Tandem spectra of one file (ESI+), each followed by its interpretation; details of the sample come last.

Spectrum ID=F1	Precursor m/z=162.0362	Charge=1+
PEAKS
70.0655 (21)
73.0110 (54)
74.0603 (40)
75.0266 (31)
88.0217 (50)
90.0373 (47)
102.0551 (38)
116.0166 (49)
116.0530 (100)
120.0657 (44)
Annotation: Not annotated. RT = 106 s

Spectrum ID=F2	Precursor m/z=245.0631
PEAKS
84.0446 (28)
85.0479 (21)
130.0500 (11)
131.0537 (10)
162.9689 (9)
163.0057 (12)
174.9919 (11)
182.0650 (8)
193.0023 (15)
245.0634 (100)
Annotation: By mass alone: 84.0446 C4H6NO+. Commonly read as 84.0446 (glutamate or glutamine fragment), though other structures fit. RT = 142 s

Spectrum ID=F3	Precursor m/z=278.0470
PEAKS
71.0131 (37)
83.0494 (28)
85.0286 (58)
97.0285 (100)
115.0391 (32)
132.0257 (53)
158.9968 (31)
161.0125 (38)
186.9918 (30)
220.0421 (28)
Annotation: By mass alone: 97.0285 C5H5O2+, 85.0286 C4H5O2+, 83.0494 C5H7O+, 71.0131 C3H3O2+. RT = 163 s

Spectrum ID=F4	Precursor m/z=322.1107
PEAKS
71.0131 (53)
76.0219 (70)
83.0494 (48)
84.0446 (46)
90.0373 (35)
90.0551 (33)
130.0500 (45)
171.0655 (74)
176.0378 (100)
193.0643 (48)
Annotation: Ranked ion formulas (unconfirmed): C16H20NO4S+ 0.87. Top candidate: [M+H]+ of C16H19NO4S. Assuming C16H20NO4S+: assigned ions: 193.0643 C14H9O+, 176.0378 C6H10NO3S+, 171.0655 C8H11O4+, 130.0500 C5H8NO3+, 90.0551 C3H8NO2+, 90.0373 C3H8NS+, 84.0446 C4H6NO+, 83.0494 C5H7O+, 76.0219 C2H6NS+, 71.0131 C3H3O2+. RT = 168 s

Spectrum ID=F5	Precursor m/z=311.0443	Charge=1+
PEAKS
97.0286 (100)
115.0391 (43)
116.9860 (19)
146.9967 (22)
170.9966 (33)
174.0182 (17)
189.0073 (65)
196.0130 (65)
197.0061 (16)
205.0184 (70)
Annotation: By mass alone: 115.0391 C5H7O3+, 97.0286 C5H5O2+. RT = 172 s

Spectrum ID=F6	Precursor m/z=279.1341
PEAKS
70.0656 (100) C4H8N+
81.0702 (15) C6H9+
95.0857 (13) C7H11+
98.9755 (11)
116.9861 (14)
134.9967 (16)
158.9968 (11)
177.0076 (12)
219.0572 (11)
279.1341 (17) C14H19N2O4+ (precursor)
Annotation: Best ion formula, uncertain: C14H19N2O4+. RT = 204 s.
Structure candidates for C14H18N2O4 [M+H]+, most likely first: 39% prolyltyrosine, O=C(O)C(Cc1ccc(O)cc1)NC(=O)C1CCCN1; 61% not listed

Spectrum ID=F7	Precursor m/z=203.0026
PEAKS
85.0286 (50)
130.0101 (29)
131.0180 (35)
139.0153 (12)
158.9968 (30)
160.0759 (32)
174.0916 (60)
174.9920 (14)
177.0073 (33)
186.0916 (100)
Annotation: By mass alone: 85.0286 C4H5O2+. RT = 226 s

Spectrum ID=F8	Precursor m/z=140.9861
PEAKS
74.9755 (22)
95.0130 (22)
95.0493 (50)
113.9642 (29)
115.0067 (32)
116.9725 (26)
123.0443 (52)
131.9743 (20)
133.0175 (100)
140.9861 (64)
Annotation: No confident match or formula. RT = 227 s

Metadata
Organism or sample type: Solanum lycopersicum
Acquired on: Q Exactive
Extract: methanol-water (1:1)
Material: Placenta
Method: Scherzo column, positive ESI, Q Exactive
Dataset: Tomato Endophyte Positive Mode
Tags: Tomato, Endophyte
Repository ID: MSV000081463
